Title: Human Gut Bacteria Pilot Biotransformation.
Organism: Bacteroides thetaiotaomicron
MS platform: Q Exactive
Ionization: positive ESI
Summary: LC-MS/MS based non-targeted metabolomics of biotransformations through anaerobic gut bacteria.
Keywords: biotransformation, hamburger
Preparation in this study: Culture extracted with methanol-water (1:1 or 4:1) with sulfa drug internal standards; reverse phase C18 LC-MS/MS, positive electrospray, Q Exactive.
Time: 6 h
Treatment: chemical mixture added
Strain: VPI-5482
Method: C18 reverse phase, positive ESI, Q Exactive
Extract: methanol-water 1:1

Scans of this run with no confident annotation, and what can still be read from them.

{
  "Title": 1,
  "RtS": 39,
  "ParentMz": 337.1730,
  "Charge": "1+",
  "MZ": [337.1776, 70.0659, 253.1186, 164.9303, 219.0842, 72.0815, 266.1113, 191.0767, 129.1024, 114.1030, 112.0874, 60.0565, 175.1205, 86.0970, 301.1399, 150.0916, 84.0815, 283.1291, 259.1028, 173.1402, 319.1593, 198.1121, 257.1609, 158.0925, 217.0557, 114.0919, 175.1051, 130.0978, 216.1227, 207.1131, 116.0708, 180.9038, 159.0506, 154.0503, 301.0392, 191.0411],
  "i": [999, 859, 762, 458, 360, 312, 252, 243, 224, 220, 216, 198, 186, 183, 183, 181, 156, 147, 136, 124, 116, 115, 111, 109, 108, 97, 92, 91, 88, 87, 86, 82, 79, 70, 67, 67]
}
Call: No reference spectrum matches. Formula: undetermined. Mass differences fit C6H10O5 to 175.1205. Low-mass fragments fit 173.1402 C7H17N4O+, 158.0925 C6H12N3O2+, 154.0503 C7H8NO3+, 150.0916 C9H12NO+, 130.0978 C5H12N3O+, 129.1024 C6H13N2O+, 116.0708 C5H10NO2+, 114.1030 C5H12N3+, 114.0919 C6H12NO+, 112.0874 C5H10N3+, 86.0970 C5H12N+, 84.0815 C5H10N+, 72.0815 C4H10N+, 70.0659 C4H8N+.

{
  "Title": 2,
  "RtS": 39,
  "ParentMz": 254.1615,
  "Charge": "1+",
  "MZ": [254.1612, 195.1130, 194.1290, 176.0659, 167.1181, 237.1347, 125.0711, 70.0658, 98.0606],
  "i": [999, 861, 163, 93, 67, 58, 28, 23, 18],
  "label": ["C11H20N5O2+ (precursor)", "C10H15N2O2+ loss of CH5N3", "C10H16N3O+ loss of CH4N2O", "", "C9H15N2O+ loss of C2H5N3O", "C11H17N4O2+ loss of NH3", "", "", ""]
}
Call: Tentatively Verpacamide A, NC(N)=NCCCC1NC(=O)C2CCCN2C1=O or a related isomer (C11H19N5O2, [M+H]+).
Chance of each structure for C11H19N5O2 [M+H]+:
  Verpacamide A, NC(N)=NCCCC1NC(=O)C2CCCN2C1=O 60%
  something else 40%

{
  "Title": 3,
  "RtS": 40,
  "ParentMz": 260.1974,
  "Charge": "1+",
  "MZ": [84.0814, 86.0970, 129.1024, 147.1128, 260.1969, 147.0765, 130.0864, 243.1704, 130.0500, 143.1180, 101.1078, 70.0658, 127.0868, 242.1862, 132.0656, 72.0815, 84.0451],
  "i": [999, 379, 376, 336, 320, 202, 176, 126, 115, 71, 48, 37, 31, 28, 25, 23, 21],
  "label": ["C5H10N+ loss of C7H16N2O3", "C5H12N+ loss of C7H14N2O3", "C6H13N2O+ loss of C6H13NO2", "C6H15N2O2+ loss of C6H11NO", "C12H26N3O3+ (precursor)", "C5H11N2O3+ loss of C7H15N", "C6H12NO2+ loss of C6H14N2O", "C12H23N2O3+ loss of NH3", "C5H8NO3+ loss of C7H18N2", "C7H15N2O+ loss of C5H11NO2", "C5H13N2+ loss of C7H13NO3", "", "", "", "", "", ""]
}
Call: Tentatively H-Lys-Leu-OH, CC(C)CC(NC(=O)C(N)CCCCN)C(=O)O or a related isomer (C12H25N3O3, [M+H]+).
Chance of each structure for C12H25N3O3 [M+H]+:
  H-Lys-Leu-OH, CC(C)CC(NC(=O)C(N)CCCCN)C(=O)O 56%
  Lysyl-Isoleucine, CCC(C)C(NC(=O)C(N)CCCCN)C(=O)O 4%
  something else 40%

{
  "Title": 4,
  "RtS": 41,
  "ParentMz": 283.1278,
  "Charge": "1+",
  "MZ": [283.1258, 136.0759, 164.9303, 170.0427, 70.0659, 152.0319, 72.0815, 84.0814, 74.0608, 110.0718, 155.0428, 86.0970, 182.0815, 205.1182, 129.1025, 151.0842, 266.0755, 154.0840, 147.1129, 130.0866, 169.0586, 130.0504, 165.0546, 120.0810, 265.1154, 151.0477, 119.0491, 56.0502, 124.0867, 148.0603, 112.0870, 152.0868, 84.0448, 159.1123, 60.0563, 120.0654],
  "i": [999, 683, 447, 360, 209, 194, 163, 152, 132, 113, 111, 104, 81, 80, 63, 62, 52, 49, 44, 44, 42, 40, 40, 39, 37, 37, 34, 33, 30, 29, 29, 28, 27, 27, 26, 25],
  "label": ["C11H20N2NaO5+ (precursor)", "C8H10NO+ loss of C3H10NNaO4", "", "C5H9NNaO4+ loss of C6H11NO", "C4H8N+", "C5H7NNaO3+ loss of C6H13NO2", "C4H10N+", "C5H10N+ loss of C6H10NNaO5", "C3H8NO+", "", "C4H8N2NaO3+ loss of C7H12O2", "C5H12N+ loss of C6H8NNaO5", "C9H12NO3+ loss of C2H8NNaO2", "C8H17N2O4+ loss of C3H3NaO", "C6H13N2O+ loss of C5H7NaO4", "C6H12N2NaO+ loss of C5H8O4", "", "C6H13NNaO2+ loss of C5H7NO3", "C6H15N2O2+ loss of C5H5NaO3", "C6H12NO2+ loss of C5H8NNaO3", "C5H10N2NaO3+ loss of C6H10O2", "C5H8NO3+ loss of C6H12NNaO2", "C9H9O3+ loss of C2H11N2NaO2", "C8H10N+ loss of C3H10NNaO5", "C11H18N2NaO4+ loss of H2O", "C5H8N2NaO2+ loss of C6H12O3", "C8H7O+ loss of C3H13N2NaO4", "C3H6N+", "", "C5H10NO4+ loss of C6H10NNaO", "", "", "", "", "", ""]
}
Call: Best ion formula, uncertain: C11H20N2NaO5+.

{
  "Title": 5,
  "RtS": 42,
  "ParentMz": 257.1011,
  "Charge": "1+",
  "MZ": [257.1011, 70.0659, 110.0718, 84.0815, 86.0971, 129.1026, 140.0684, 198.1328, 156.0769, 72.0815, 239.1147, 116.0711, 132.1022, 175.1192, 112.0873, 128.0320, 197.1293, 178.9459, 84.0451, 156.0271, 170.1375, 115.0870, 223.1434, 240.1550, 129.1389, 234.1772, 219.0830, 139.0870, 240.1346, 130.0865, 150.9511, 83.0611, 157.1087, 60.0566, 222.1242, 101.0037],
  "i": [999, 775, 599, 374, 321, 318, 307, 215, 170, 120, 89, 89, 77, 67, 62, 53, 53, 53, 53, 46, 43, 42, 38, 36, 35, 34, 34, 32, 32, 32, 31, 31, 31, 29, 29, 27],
  "label": ["C11H14N4NaO2+ (precursor)", "C4H8N+ loss of C7H6N3NaO2", "C5H8N3+ loss of C6H6NNaO2", "C5H10N+ loss of C6H4N3NaO2", "C5H12N+ loss of C6H2N3NaO2", "", "C5H11NNaO2+ loss of C6H3N3", "", "C6H10N3O2+ loss of C5H4NNa", "C4H10N+ loss of C7H4N3NaO2", "", "C5H10NO2+ loss of C6H4N3Na", "", "", "C5H10N3+ loss of C6H4NNaO2", "", "", "", "C4H6NO+ loss of C7H8N3NaO", "", "", "C5H11N2O+ loss of C6H3N2NaO", "", "", "", "", "", "C7H11N2O+ loss of C4H3N2NaO", "", "C6H12NO2+ loss of C5H2N3Na", "", "C4H7N2+ loss of C7H7N2NaO2", "", "", "", ""]
}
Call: [M+Na]+ of C11H14N4O2; best candidate, uncertain: Cyclo(his-pro), O=C1C(Cc2cnc[nH]2)N=C(O)C2CCCN12. Likely class: Carboxylic acids and derivatives. This ion alone may not settle the call.

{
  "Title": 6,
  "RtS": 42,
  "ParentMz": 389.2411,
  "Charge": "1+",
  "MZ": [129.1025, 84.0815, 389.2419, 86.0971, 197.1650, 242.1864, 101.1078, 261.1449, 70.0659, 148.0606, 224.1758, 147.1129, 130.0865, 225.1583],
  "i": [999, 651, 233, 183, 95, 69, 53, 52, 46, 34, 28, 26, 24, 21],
  "label": ["C6H13N2O+", "C5H10N+", "C17H33N4O6+ (precursor)", "C5H12N+", "C11H21N2O+ loss of C6H12N2O5", "C12H24N3O2+ loss of C5H9NO4", "C5H13N2+", "C11H21N2O5+ loss of C6H12N2O", "C4H8N+", "", "", "", "", ""]
}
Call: Tentatively Lys-Ile-Glu, CCC(C)C(NC(=O)C(N)CCCCN)C(=O)NC(CCC(=O)O)C(=O)O or a related isomer (C17H32N4O6, [M+H]+).
Chance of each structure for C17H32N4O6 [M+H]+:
  Lys-Ile-Glu, CCC(C)C(NC(=O)C(N)CCCCN)C(=O)NC(CCC(=O)O)C(=O)O 30%
  Lys-Leu-Glu, CC(C)CC(NC(=O)C(N)CCCCN)C(=O)NC(CCC(=O)O)C(=O)O 11%
  something else 59%

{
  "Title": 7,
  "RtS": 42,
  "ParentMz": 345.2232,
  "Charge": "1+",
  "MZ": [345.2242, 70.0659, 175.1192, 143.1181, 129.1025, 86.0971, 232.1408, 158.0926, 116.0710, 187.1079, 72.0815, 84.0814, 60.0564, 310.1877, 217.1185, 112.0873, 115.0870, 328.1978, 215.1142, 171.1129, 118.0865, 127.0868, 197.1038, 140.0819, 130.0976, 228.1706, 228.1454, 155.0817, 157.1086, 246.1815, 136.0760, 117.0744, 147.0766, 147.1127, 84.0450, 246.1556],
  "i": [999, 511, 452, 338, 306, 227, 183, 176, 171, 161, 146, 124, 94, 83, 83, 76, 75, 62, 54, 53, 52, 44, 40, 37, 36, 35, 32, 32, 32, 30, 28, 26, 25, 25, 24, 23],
  "label": ["C14H29N6O4+ (precursor)", "C4H8N+", "C6H15N4O2+ loss of C8H14N2O2", "C7H15N2O+", "C6H13N2O+", "C5H12N+", "C8H18N5O3+ loss of C6H11NO", "C6H12N3O2+ loss of C8H17N3O2", "C5H10NO2+", "C8H15N2O3+ loss of C6H14N4O", "C4H10N+", "C5H10N+", "", "C14H24N5O3+ loss of H2O + NH3", "C9H17N2O4+ loss of C5H12N4", "C5H10N3+", "C5H11N2O+", "C14H26N5O4+ loss of NH3", "C8H15N4O3+ loss of C6H14N2O", "C8H15N2O2+ loss of C6H14N4O2", "C5H12NO2+", "C6H11N2O+", "C8H13N4O2+ loss of C6H16N2O2", "C6H10N3O+", "C5H12N3O+", "C11H22N3O2+ loss of C3H7N3O2", "C9H18N5O2+ loss of C5H11NO2", "C7H11N2O2+ loss of C7H18N4O2", "C6H13N4O+ loss of C8H16N2O3", "C11H24N3O3+ loss of C3H5N3O", "C8H10NO+", "", "C5H11N2O3+ loss of C9H18N4O", "C6H15N2O2+ loss of C8H14N4O2", "C4H6NO+", "C9H20N5O3+ loss of C5H9NO"]
}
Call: Tentatively Gly-Ile-Arg, CCC(C)C(NC(=O)CN)C(=O)NC(CCCN=C(N)N)C(=O)O or a related isomer (C14H28N6O4, [M+H]+).

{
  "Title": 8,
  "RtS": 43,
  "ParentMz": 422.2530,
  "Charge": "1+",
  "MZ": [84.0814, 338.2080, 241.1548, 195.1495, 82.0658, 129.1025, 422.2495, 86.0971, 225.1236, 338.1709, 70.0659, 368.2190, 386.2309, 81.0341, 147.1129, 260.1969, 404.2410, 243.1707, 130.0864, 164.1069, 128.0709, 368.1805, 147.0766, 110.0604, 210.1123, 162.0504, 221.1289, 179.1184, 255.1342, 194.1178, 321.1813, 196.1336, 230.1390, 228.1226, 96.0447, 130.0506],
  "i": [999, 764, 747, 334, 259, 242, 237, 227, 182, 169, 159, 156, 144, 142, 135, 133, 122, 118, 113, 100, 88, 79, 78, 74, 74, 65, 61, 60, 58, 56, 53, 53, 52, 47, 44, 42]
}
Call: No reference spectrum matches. Candidate ion formulas, none certain: C19H32N7O4+ 0.11. Low-mass fragments fit 147.1129 C6H15N2O2+, 147.0766 C5H11N2O3+, 130.0864 C6H12NO2+, 129.1025 C6H13N2O+, 128.0709 C6H10NO2+, 110.0604 C6H8NO+, 86.0971 C5H12N+, 84.0814 C5H10N+, 82.0658 C5H8N+, 81.0341 C5H5O+, 70.0659 C4H8N+.
